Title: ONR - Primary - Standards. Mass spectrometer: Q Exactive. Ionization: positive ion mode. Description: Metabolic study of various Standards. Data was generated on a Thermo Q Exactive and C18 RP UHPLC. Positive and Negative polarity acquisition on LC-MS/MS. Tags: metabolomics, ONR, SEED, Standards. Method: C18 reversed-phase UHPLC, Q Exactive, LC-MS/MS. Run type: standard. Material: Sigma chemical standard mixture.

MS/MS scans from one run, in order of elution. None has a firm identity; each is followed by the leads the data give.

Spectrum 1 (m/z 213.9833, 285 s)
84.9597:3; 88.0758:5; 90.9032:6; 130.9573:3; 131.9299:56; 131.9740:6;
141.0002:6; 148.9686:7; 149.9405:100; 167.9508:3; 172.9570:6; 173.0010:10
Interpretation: Reads as inorganic or metal-containing ion.

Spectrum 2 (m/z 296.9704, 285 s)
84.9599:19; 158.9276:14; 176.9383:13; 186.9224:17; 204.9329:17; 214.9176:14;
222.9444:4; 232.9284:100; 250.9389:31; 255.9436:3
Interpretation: Reads as inorganic or metal-containing ion.

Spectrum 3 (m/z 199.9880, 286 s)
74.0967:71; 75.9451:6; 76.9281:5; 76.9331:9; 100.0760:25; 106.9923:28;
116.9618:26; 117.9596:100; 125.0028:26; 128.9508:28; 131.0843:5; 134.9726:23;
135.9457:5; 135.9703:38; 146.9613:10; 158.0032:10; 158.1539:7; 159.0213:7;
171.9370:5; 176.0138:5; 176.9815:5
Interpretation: Reads as inorganic or metal-containing ion.

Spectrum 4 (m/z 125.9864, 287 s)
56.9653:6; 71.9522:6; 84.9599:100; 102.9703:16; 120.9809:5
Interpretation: Likely calcium adduct ion: CaC3H4NO2+.

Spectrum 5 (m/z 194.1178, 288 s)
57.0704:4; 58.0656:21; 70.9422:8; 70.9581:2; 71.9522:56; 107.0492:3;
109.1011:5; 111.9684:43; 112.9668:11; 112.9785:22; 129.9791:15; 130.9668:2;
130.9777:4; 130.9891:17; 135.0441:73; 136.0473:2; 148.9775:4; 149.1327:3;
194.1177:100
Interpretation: Likely formula C11H16NO2 ([M]+, ion C11H16NO2+).

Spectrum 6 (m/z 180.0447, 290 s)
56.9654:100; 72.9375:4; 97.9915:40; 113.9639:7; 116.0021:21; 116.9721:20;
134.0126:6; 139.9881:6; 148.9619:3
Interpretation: Likely calcium adduct ion: CaC6H10N3O+.

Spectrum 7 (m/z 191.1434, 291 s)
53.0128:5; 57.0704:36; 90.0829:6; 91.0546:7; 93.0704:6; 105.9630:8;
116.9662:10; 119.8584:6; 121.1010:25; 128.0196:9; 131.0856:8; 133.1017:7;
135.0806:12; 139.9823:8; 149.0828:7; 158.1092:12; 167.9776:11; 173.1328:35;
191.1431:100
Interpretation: Likely formula C13H18O ([M+H]+, ion C13H19O+).
Candidates for C13H18O [M+H]+, with the chance of each: Damascenone, CC=CC(=O)C1=C(C)C=CCC1(C)C, p=38% | 1-(5,5-dimethylcyclohexa-1,3-dien-1-yl)pent-4-en-1-one, C=CCCC(=O)C1=CC=CC(C)(C)C1, p=14% | 1-(4,6,6-trimethylcyclohexa-1,3-dien-1-yl)but-2-en-1-one, CC=CC(=O)C1=CC=C(C)CC1(C)C, p=7% | something else, p=41%

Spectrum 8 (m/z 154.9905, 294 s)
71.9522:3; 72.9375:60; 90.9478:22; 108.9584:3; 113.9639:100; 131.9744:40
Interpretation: Reads as inorganic or metal-containing ion.

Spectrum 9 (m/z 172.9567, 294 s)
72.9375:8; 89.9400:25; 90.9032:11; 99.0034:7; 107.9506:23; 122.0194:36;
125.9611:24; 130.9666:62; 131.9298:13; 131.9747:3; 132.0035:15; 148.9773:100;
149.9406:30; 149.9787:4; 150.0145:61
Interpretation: Reads as inorganic or metal-containing ion.

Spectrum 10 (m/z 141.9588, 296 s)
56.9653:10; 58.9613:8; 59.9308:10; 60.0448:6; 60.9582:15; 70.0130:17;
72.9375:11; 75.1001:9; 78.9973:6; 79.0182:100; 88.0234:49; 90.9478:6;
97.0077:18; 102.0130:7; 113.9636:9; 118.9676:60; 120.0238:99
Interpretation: Reads as inorganic or metal-containing ion. A better scan would help confirm this.

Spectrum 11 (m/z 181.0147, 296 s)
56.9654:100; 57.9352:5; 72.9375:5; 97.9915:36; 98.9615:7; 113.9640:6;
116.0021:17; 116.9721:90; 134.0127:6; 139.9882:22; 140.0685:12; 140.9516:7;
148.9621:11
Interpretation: Reads as inorganic or metal-containing ion.

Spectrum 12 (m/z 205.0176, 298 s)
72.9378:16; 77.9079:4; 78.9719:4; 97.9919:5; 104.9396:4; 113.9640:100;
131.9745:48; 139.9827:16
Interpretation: Reads as inorganic or metal-containing ion.

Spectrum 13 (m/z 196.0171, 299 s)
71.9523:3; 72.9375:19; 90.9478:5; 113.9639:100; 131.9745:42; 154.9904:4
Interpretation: Reads as inorganic or metal-containing ion.

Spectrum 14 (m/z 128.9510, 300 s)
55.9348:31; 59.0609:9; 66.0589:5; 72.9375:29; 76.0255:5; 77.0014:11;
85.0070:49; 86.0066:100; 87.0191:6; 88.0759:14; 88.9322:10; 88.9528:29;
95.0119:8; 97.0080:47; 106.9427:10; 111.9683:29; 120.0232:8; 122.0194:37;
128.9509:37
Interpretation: Reads as inorganic or metal-containing ion. A better scan would help confirm this.

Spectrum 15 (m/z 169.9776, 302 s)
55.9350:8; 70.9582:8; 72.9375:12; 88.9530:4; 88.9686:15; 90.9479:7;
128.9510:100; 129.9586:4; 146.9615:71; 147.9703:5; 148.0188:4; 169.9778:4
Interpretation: Reads as inorganic or metal-containing ion.

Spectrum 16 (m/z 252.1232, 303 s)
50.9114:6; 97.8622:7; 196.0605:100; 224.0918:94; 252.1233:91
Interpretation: Tentatively CCOC(=O)c1cc(C(=O)OCC)c(C)nc1C (C13H17NO4, [M+H]+).
Candidates for C13H17NO4 [M+H]+, with the chance of each: CCOC(=O)c1cc(C(=O)OCC)c(C)nc1C, p=53% | something else, p=47%

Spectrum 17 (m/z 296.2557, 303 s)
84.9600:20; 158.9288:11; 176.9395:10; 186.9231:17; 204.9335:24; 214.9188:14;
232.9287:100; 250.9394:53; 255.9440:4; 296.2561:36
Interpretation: Reads as inorganic or metal-containing ion.

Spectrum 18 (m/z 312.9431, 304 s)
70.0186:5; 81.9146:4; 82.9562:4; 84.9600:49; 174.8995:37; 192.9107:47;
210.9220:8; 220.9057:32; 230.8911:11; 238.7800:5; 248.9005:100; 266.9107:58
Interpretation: Reads as inorganic or metal-containing ion.

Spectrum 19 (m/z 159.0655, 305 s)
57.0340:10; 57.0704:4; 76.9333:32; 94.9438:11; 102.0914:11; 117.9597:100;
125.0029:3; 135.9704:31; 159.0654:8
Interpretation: Reads as inorganic or metal-containing ion.

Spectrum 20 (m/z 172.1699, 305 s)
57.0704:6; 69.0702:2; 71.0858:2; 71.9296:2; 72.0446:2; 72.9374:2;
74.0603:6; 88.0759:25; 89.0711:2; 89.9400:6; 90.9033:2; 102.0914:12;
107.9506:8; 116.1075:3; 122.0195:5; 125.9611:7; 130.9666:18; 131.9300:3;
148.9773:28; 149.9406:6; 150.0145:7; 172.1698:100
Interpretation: Likely formula C10H21NO ([M+H]+, ion C10H22NO+).

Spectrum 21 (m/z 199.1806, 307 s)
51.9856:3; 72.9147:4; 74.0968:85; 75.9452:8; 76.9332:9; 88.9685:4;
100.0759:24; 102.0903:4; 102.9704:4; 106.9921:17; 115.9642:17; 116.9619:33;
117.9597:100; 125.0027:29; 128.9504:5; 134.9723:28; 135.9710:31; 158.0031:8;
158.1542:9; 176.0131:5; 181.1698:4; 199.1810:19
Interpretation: Best ion formula, uncertain: C11H23N2O+. Much of the strong signal is not assigned to this ion.

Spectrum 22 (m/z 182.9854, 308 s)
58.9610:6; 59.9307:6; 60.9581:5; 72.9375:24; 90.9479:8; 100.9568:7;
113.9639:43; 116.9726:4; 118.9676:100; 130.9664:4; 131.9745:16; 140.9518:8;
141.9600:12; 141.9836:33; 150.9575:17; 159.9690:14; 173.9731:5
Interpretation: Reads as inorganic or metal-containing ion.
